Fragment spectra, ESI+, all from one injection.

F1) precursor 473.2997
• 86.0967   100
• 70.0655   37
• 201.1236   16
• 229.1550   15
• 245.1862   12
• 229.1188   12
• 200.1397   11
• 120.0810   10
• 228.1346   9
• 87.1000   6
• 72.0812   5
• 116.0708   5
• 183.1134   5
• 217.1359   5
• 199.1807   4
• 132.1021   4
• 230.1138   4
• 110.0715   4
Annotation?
C22H41N4O7+; most likely C22H40N4O7 as [M+H]+. No structure assigned. Estimated probability 0.80. Retention 2.7 min.
Fragment ions: 245.1862 C12H25N2O3+; 230.1138 C9H16N3O4+; 229.1550 C11H21N2O3+; 229.1188 C10H17N2O4+; 228.1346 C10H18N3O3+; 201.1236 C9H17N2O3+; 200.1397 C9H18N3O2+; 199.1807 C11H23N2O+; 183.1134 C9H15N2O2+; 132.1021 C6H14NO2+; 116.0708 C5H10NO2+; 86.0967 C5H12N+; 72.0812 C4H10N+; 70.0655 C4H8N+

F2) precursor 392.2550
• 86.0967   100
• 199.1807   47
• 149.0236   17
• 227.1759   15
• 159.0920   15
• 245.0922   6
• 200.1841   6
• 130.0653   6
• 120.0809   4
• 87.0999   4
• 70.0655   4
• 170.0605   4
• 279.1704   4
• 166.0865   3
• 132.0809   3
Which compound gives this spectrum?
[M+H]+ of C21H33N3O4; a weak lead is Leu-Leu-Phe, CC(C)CC(N)C(=O)NC(CC(C)C)C(=O)NC(Cc1ccccc1)C(=O)O or something close to it. Estimated probability 0.52. Retention 2.8 min.
Ranked candidates for C21H33N3O4 [M+H]+: Leu-Leu-Phe, CC(C)CC(N)C(=O)NC(CC(C)C)C(=O)NC(Cc1ccccc1)C(=O)O (0.10); Leu-Ile-Phe, CCC(C)C(NC(=O)C(N)CC(C)C)C(=O)NC(Cc1ccccc1)C(=O)O (0.04); something else (0.86)
Fragment ions: 227.1759 C12H23N2O2+ loss of C9H11NO2; 199.1807 C11H23N2O+ loss of C10H11NO3; 170.0605 C11H8NO+; 159.0920 C10H11N2+; 149.0236 C8H5O3+; 130.0653 C9H8N+; 86.0967 C5H12N+; 70.0655 C4H8N+

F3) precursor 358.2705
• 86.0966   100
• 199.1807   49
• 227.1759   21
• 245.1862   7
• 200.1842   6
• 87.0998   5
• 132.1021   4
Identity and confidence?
C18H36N3O4+; most likely C18H35N3O4 as [M+H]+. No structure assigned. Estimated probability 0.99. Retention 2.8 min.
Ranked candidates for C18H35N3O4 [M+H]+: Leu-leu-leu, CC(C)CC(N)C(=O)NC(CC(C)C)C(=O)NC(CC(C)C)C(=O)O (0.15); Ile-Ile-Ile, CCC(C)C(N)C(=O)NC(C(=O)NC(C(=O)O)C(C)CC)C(C)CC (0.04); something else (0.81)
Fragment ions: 245.1862 C12H25N2O3+ loss of C6H11NO; 227.1759 C12H23N2O2+ loss of C6H13NO2; 199.1807 C11H23N2O+ loss of C7H13NO3; 86.0966 C5H12N+

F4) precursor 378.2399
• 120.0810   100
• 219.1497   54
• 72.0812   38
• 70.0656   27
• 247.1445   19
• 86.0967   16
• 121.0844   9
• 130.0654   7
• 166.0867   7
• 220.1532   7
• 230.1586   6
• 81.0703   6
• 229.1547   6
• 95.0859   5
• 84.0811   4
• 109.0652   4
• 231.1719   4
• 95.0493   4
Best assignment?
[M+H]+ of C20H31N3O4; a weak lead is Phe-Leu-Val, CC(C)CC(NC(=O)C(N)Cc1ccccc1)C(=O)NC(C(=O)O)C(C)C or something close to it. Estimated probability 0.52. Retention 2.8 min.
Fragment ions: 247.1445 C14H19N2O2+ loss of C6H13NO2; 229.1547 C11H21N2O3+ loss of C9H11NO; 219.1497 C13H19N2O+ loss of C7H13NO3; 166.0867 C9H12NO2+; 130.0654 C9H8N+; 95.0859 C7H11+; 86.0967 C5H12N+; 84.0811 C5H10N+; 81.0703 C6H9+; 72.0812 C4H10N+; 70.0656 C4H8N+

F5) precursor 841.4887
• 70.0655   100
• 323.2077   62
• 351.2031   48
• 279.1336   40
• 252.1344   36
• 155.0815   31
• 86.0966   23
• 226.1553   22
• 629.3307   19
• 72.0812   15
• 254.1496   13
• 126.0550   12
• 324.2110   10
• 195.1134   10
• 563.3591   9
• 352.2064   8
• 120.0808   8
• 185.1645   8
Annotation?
Ion formula probably C42H65N8O10+. A better scan would help confirm this. Estimated probability 0.51. Retention 2.8 min.
Fragment ions: 254.1496 C12H20N3O3+; 252.1344 C12H18N3O3+; 226.1553 C11H20N3O2+; 195.1134 C10H15N2O2+; 185.1645 C10H21N2O+; 155.0815 C7H11N2O2+; 126.0550 C6H8NO2+; 86.0966 C5H12N+; 72.0812 C4H10N+; 70.0655 C4H8N+

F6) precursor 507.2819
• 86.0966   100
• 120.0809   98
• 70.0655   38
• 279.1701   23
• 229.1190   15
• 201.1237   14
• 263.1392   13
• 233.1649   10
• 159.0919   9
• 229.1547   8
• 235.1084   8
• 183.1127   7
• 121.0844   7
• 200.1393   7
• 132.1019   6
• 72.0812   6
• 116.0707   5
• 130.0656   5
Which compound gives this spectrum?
C25H39N4O7+; most likely C25H38N4O7 as [M+H]+. No structure assigned. Estimated probability 0.80. Retention 2.9 min.
Fragment ions: 279.1701 C15H23N2O3+; 263.1392 C14H19N2O3+; 235.1084 C12H15N2O3+; 233.1649 C14H21N2O+; 229.1547 C11H21N2O3+; 229.1190 C10H17N2O4+; 201.1237 C9H17N2O3+; 200.1393 C9H18N3O2+; 183.1127 C9H15N2O2+; 159.0919 C10H11N2+; 132.1019 C6H14NO2+; 130.0656 C9H8N+; 116.0707 C5H10NO2+; 86.0966 C5H12N+; 72.0812 C4H10N+; 70.0655 C4H8N+

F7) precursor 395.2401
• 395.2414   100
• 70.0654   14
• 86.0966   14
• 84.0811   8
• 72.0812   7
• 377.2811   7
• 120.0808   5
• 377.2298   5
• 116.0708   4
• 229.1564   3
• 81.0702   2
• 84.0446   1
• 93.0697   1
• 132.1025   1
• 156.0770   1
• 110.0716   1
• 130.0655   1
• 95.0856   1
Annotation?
Precursor loses H2O to 377.2298. Small ions: 132.1025 C6H14NO2+, 130.0655 C9H8N+, 116.0708 C5H10NO2+, 95.0856 C7H11+, 93.0697 C7H9+, 86.0966 C5H12N+, 84.0811 C5H10N+, 84.0446 C4H6NO+, 81.0702 C6H9+, 72.0812 C4H10N+, 70.0654 C4H8N+. Possible markers: 86.0966 (leucine or isoleucine immonium), 84.0811 (lysine or pipecolate immonium), 70.0654 (proline immonium). Retention 3.1 min.

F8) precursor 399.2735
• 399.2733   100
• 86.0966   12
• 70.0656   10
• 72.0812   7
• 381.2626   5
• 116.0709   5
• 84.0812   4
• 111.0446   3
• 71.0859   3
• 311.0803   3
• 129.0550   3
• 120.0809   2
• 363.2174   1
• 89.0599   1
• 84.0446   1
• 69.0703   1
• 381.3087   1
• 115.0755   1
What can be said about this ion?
Precursor loses H2O to 381.2626. Small ions: 116.0709 C5H10NO2+, 89.0599 C4H9O2+, 86.0966 C5H12N+, 84.0812 C5H10N+, 84.0446 C4H6NO+, 72.0812 C4H10N+, 71.0859 C5H11+, 70.0656 C4H8N+, 69.0703 C5H9+. Possible markers: 86.0966 (leucine or isoleucine immonium), 84.0812 (lysine or pipecolate immonium), 70.0656 (proline immonium). Retention 3.1 min.

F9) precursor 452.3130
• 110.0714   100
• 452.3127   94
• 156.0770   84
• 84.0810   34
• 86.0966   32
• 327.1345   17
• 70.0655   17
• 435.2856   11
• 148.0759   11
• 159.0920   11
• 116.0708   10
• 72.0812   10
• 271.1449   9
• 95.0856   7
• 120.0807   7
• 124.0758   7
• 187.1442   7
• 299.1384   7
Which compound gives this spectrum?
C24H42N3O5+; most likely C24H41N3O5 as [M+H]+. No structure assigned. Estimated probability 0.77. Retention 3.2 min.
Ranked candidates for C24H41N3O5 [M+H]+: O=C(O)CCCCCCCCCCCCCCCCC(=O)NC(Cc1cnc[nH]1)C(=O)O (in silico) (0.07); O=C(CCCCCCCC1OC1CCCCCCCCO)NC(Cc1cnc[nH]1)C(=O)O (in silico) (0.05); something else (0.88)
Fragment ions: 452.3127 C24H42N3O5+ precursor; 435.2856 C24H39N2O5+ loss of NH3; 187.1442 C9H19N2O2+; 159.0920 C10H11N2+; 156.0770 C6H10N3O2+; 148.0759 C9H10NO+; 124.0758 C7H10NO+; 116.0708 C5H10NO2+; 110.0714 C5H8N3+; 95.0856 C7H11+; 86.0966 C5H12N+; 84.0810 C5H10N+; 72.0812 C4H10N+; 70.0655 C4H8N+

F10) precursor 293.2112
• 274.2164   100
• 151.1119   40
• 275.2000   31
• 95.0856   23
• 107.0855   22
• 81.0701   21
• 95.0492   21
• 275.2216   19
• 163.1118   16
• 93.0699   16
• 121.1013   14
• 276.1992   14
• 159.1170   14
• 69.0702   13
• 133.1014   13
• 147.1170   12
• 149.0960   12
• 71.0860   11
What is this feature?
The ion is C18H29O3+. Estimated probability 0.99. Retention 3.4 min.
Fragment ions: 275.2000 C18H27O2+ loss of H2O; 163.1118 C11H15O+ loss of C7H14O2; 159.1170 C12H15+ loss of C6H14O3; 151.1119 C10H15O+ loss of C8H14O2; 149.0960 C10H13O+ loss of C8H16O2; 147.1170 C11H15+ loss of C7H14O3; 133.1014 C10H13+ loss of C8H16O3; 121.1013 C9H13+ loss of C9H16O3; 107.0855 C8H11+ loss of C10H18O3; 95.0856 C7H11+ loss of C11H18O3; 95.0492 C6H7O+ loss of C12H22O2; 93.0699 C7H9+; 81.0701 C6H9+; 71.0860 C5H11+; 69.0702 C5H9+

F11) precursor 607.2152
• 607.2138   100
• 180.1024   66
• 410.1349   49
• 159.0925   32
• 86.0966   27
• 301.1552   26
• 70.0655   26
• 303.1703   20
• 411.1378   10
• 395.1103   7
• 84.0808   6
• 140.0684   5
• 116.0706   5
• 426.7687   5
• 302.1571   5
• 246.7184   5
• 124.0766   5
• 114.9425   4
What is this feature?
Small ions: 124.0766 C7H10NO+, 116.0706 C5H10NO2+, 86.0966 C5H12N+, 84.0808 C5H10N+, 70.0655 C4H8N+. Possible markers: 86.0966 (leucine or isoleucine immonium), 70.0655 (proline immonium). Retention 3.5 min.

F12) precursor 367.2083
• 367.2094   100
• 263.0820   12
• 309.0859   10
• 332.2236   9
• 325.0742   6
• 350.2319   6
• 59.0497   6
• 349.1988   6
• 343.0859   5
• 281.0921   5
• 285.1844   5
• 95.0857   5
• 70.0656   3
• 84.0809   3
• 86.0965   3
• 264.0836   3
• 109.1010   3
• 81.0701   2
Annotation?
Precursor loses H2O to 349.1988. Small ions: 109.1010 C8H13+, 95.0857 C7H11+, 86.0965 C5H12N+, 84.0809 C5H10N+, 81.0701 C6H9+, 70.0656 C4H8N+, 59.0497 C3H7O+. Possible markers: 86.0965 (leucine or isoleucine immonium), 84.0809 (lysine or pipecolate immonium), 70.0656 (proline immonium). Retention 3.5 min.

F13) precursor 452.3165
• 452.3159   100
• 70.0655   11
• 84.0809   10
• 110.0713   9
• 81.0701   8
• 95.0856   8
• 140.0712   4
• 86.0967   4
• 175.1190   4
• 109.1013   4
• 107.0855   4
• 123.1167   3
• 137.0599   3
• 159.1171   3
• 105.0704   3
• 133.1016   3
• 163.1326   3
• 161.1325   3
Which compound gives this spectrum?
Ion formula probably C29H42NO3+. Estimated probability 0.66. Retention 3.7 min.
Fragment ions: 452.3159 C29H42NO3+ precursor; 163.1326 C8H19O3+; 161.1325 C12H17+; 159.1171 C12H15+; 140.0712 C7H10NO2+; 137.0599 C8H9O2+; 133.1016 C10H13+; 123.1167 C9H15+; 109.1013 C8H13+; 107.0855 C8H11+; 105.0704 C8H9+; 95.0856 C7H11+; 86.0967 C5H12N+; 84.0809 C5H10N+; 81.0701 C6H9+; 70.0655 C4H8N+

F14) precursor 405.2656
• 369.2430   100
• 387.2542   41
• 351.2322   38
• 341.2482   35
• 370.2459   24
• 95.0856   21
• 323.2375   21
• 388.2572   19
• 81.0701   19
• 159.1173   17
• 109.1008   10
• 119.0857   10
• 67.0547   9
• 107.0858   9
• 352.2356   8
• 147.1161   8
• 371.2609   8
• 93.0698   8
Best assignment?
[M+H]+ of C24H36O5; a weak lead is 3a-7,12-diketo-cholanic-acid, CC(CCC(=O)O)C1CCC2C3C(=O)CC4CC(O)CCC4(C)C3CC(=O)C12C or something close to it. Estimated probability 0.69. Retention 3.7 min.
Ranked candidates for C24H36O5 [M+H]+: 3a-7,12-diketo-cholanic-acid, CC(CCC(=O)O)C1CCC2C3C(=O)CC4CC(O)CCC4(C)C3CC(=O)C12C (0.31); 3alpha,11-Dihydroxy-12-oxo-5beta-chol-9(11)-en-24-oic Acid, CC(CCC(=O)O)C1CCC2C3CCC4CC(O)CCC4(C)C3=C(O)C(=O)C12C (0.07); something else (0.62)
Fragment ions: 387.2542 C24H35O4+ loss of H2O; 369.2430 C24H33O3+ loss of 2 H2O; 351.2322 C24H31O2+ loss of 3 H2O; 341.2482 C23H33O2+ loss of CH2O2 + H2O; 323.2375 C23H31O+ loss of CH6O4; 159.1173 C12H15+; 147.1161 C11H15+; 119.0857 C9H11+; 109.1008 C8H13+; 107.0858 C8H11+; 95.0856 C7H11+; 93.0698 C7H9+; 81.0701 C6H9+; 67.0547 C5H7+

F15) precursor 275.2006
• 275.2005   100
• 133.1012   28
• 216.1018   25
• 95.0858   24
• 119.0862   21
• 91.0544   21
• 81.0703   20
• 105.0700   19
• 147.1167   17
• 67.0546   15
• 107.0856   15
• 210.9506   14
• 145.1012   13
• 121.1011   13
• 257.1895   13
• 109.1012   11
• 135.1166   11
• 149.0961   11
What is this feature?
Precursor loses H2O to 257.1895. Small ions: 147.1167 C11H15+, 145.1012 C11H13+, 135.1166 C10H15+, 133.1012 C10H13+, 121.1011 C9H13+, 119.0862 C9H11+, 109.1012 C8H13+, 107.0856 C8H11+, 105.0700 C8H9+, 95.0858 C7H11+, 91.0544 C7H7+, 81.0703 C6H9+, 67.0546 C5H7+. Possible markers: 91.0544 (benzyl or tropylium). Retention 3.7 min.

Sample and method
Source: Mus musculus
Instrument: Q Exactive
Material: feces
Method: C18 UHPLC, Q Exactive, positive mode
Strain: C57BL/6N
Data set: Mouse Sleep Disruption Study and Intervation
